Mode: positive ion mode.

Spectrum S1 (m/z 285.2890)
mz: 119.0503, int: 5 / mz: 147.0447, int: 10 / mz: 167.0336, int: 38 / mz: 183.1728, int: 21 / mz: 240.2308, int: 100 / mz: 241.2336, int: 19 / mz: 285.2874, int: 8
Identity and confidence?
Tentative composition C17H37N2O+. It comes off at 373 s.
Structure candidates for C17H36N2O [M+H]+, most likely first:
N-[3-(Dimethylamino)propyl]dodecanamide, CCCCCCCCCCCC(=O)NCCCN(C)C, p=44%
other, p=56%
Assigned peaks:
m/z 183.1728 C12H23O+
m/z 240.2308 C15H30NO+ (C2H7N lost)
m/z 285.2874 C17H37N2O+ precursor

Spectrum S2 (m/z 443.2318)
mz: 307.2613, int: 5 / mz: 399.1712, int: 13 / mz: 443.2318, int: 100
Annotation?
Tentative composition C28H31N2O3+. It comes off at 405 s.
Assigned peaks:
m/z 399.1712 C25H23N2O3+ (C3H8 lost)
m/z 443.2318 C28H31N2O3+ precursor

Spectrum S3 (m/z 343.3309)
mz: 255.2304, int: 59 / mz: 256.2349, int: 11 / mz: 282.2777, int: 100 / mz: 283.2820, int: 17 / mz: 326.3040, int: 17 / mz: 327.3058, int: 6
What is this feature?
Likely formula C20H42N2O2 ([M+H]+, ion C20H43N2O2+). It comes off at 453 s.
Structure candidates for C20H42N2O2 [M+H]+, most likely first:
N-[2-(2-hydroxyethylamino)ethyl]hexadecanamide, CCCCCCCCCCCCCCCC(=O)NCCNCCO, p=30%
CCCCCCCCCCCCCCCC(=O)N(CCN)CCO (in silico), p=9%
other, p=61%
Assigned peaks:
m/z 255.2304 C16H31O2+ (C4H12N2 lost)
m/z 282.2777 C18H36NO+ (C2H7NO lost)
m/z 326.3040 C20H40NO2+ (NH3 lost)

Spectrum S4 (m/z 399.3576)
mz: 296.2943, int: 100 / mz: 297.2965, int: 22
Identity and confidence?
Likely pendecamaine, CCCCCCCCCCCCCCCC(=O)NCCC[N+](C)(C)CC(=O)[O-] or a close isomer (C23H46N2O3, [M+H]+). It comes off at 464 s.
Structure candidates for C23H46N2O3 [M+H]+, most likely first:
pendecamaine, CCCCCCCCCCCCCCCC(=O)NCCC[N+](C)(C)CC(=O)[O-], p=80%
other, p=20%
Assigned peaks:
m/z 296.2943 C19H38NO+

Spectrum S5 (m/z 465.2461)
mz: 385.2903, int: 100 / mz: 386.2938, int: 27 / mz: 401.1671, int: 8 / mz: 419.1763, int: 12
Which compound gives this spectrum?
[M+Na]+ of C20H42O8S; a weak lead is CCCCCCCCCCCCOCCOCCOCCOCCOS(=O)(=O)O or something close to it. It comes off at 473 s.
Structure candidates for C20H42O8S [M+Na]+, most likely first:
CCCCCCCCCCCCOCCOCCOCCOCCOS(=O)(=O)O, p=66%
other, p=34%
Assigned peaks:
m/z 385.2903 C20H42NaO5+ (SO3 lost)

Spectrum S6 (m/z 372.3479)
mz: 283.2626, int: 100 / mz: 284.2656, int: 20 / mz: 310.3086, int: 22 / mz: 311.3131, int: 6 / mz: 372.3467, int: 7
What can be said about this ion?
Likely formula C22H45NO3 ([M+H]+, ion C22H46NO3+). It comes off at 496 s.
Structure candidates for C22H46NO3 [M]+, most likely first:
2-hexadecanoyloxyethyl-(2-hydroxyethyl)-dimethylazanium, CCCCCCCCCCCCCCCC(=O)OCC[N+](C)(C)CCO, p=11%
other, p=89%
Assigned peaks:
m/z 283.2626 C18H35O2+ (C4H11NO lost)
m/z 310.3086 C20H40NO+ (C2H6O2 lost)
m/z 372.3467 C22H46NO3+ precursor

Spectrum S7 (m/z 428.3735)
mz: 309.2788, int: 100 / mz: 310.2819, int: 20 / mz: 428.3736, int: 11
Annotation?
[M]+ of C25H50NO4; a weak lead is CCCCCCCCC=CCCCCCCCC(=O)OCC[N+](C)(CCO)CCO or something close to it. It comes off at 498 s.
Structure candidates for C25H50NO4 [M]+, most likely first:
CCCCCCCCC=CCCCCCCCC(=O)OCC[N+](C)(CCO)CCO, p=59%
other, p=41%
Assigned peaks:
m/z 309.2788 C20H37O2+
m/z 428.3736 C25H50NO4+ precursor

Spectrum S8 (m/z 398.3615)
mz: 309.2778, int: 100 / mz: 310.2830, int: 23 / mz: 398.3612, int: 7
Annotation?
[M]+ of C24H48NO3; a weak lead is CCCCCCCCC=CCCCCCCCC(=O)OCC[N+](C)(C)CCO or something close to it. Likely class: Fatty Acyls. It comes off at 510 s.
Structure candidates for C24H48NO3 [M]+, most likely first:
CCCCCCCCC=CCCCCCCCC(=O)OCC[N+](C)(C)CCO, p=58%
other, p=42%
Assigned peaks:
m/z 309.2778 C20H37O2+ (C4H11NO lost)
m/z 398.3612 C24H48NO3+ precursor

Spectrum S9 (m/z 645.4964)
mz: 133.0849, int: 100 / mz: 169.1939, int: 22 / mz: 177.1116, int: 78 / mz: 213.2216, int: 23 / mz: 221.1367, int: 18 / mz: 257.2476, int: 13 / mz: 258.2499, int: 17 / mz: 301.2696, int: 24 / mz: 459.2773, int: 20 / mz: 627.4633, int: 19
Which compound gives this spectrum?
Small ions: 169.1939 C12H25+. Ranked ion formulas (unconfirmed): C34H69N4O5S+ (score 0.21, explains 94%). It comes off at 513 s.

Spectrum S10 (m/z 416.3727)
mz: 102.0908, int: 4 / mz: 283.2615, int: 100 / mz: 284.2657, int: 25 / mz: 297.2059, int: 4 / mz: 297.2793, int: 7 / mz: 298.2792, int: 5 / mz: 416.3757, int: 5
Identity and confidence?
Tentative composition C24H50NO4+. It comes off at 515 s.
Assigned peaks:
m/z 102.0908 C5H12NO+
m/z 283.2615 C18H35O2+
m/z 297.2793 C19H37O2+
m/z 416.3757 C24H50NO4+ precursor

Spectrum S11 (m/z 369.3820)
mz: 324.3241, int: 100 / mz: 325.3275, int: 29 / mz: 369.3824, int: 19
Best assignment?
Likely Stearamidopropyl dimethylamine, CCCCCCCCCCCCCCCCCC(=O)NCCCN(C)C or a close isomer (C23H48N2O, [M+H]+). It comes off at 516 s.
Structure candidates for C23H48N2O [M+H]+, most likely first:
Stearamidopropyl dimethylamine, CCCCCCCCCCCCCCCCCC(=O)NCCCN(C)C, p=80%
other, p=20%
Assigned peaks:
m/z 324.3241 C21H42NO+ (C2H7N lost)
m/z 369.3824 C23H49N2O+ precursor

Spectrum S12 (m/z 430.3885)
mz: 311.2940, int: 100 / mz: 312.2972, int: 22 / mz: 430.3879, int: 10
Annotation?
[M]+ of C25H52NO4; a weak lead is bis(2-hydroxyethyl)-methyl-(2-octadecanoyloxyethyl)azanium, CCCCCCCCCCCCCCCCCC(=O)OCC[N+](C)(CCO)CCO or something close to it. It comes off at 530 s.
Structure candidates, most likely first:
bis(2-hydroxyethyl)-methyl-(2-octadecanoyloxyethyl)azanium, CCCCCCCCCCCCCCCCCC(=O)OCC[N+](C)(CCO)CCO as [M]+, p=62%
2-(2-prop-2-enoxyethoxy)ethyl octadecanoate, C=CCOCCOCCOC(=O)CCCCCCCCCCCCCCCCC as [M+NH4]+, p=4%
2-[2-[2-(methylamino)ethoxy]ethoxy]ethyl octadecanoate, CCCCCCCCCCCCCCCCCC(=O)OCCOCCOCCNC as [M+H]+, p=3%
other, p=31%
Assigned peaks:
m/z 311.2940 C20H39O2+
m/z 430.3879 C25H52NO4+ precursor

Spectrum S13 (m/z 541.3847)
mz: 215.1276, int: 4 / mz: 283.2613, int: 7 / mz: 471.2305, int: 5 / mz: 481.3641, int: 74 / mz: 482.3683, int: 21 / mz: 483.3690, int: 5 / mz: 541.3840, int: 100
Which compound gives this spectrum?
Mass differences fit C2H4O2 to 481.3641. Ranked ion formulas (unconfirmed): C29H53N2O7+ (score 0.11, explains 90%). It comes off at 535 s.

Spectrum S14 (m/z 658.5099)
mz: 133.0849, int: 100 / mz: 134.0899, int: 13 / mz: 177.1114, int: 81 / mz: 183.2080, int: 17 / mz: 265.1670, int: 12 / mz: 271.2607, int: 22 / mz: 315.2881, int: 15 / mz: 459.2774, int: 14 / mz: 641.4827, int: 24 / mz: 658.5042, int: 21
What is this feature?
[M+NH4]+ of C33H68O11; a weak lead is C13-Alcohol-10-ethoxylate, CCCCCCCCCCCCCOCCOCCOCCOCCOCCOCCOCCOCCOCCOCCO or something close to it. It comes off at 540 s.
Structure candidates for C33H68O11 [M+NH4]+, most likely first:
C13-Alcohol-10-ethoxylate, CCCCCCCCCCCCCOCCOCCOCCOCCOCCOCCOCCOCCOCCOCCO, p=41%
CC(C)CCCCCCCCCCOCCOCCOCCOCCOCCOCCOCCOCCOCCOCCO, p=4%
other, p=55%
Assigned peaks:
m/z 133.0849 C6H13O3+
m/z 271.2607 C17H35O2+
m/z 315.2881 C19H39O3+
m/z 459.2774 C20H43O11+
m/z 641.4827 C33H69O11+ (NH3 lost)
m/z 658.5042 C33H72NO11+ precursor

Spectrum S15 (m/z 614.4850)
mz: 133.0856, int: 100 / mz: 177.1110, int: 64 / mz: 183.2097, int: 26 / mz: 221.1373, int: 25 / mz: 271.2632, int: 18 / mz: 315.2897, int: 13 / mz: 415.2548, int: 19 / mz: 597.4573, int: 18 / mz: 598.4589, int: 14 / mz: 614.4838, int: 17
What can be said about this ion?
[M+NH4]+ of C31H64O10; a weak lead is CCCCCCCCCCCCCOCCOCCOCCOCCOCCOCCOCCOCCOCCO or something close to it. Likely class: Organooxygen compounds. It comes off at 543 s.
Structure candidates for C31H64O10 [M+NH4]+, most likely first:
CCCCCCCCCCCCCOCCOCCOCCOCCOCCOCCOCCOCCOCCO, p=37%
CC(C)CCCCCCCCCCOCCOCCOCCOCCOCCOCCOCCOCCOCCO, p=6%
CCCCCCCCCCC(C)COCCOCCOCCOCCOCCOCCOCCOCCOCCO, p=4%
other, p=53%
Assigned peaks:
m/z 133.0856 C6H13O3+
m/z 183.2097 C13H27+
m/z 221.1373 C10H21O5+
m/z 271.2632 C17H35O2+
m/z 315.2897 C19H39O3+
m/z 415.2548 C18H39O10+
m/z 597.4573 C31H65O10+ (NH3 lost)
m/z 598.4589 C30H64NO10+ (CH4 lost)
m/z 614.4838 C31H68NO10+ precursor

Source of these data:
Study organism: Homo sapiens
Instrument: maXis
Material: child mattress dust
Health: no asthma
Study: Mattress Dust
Repository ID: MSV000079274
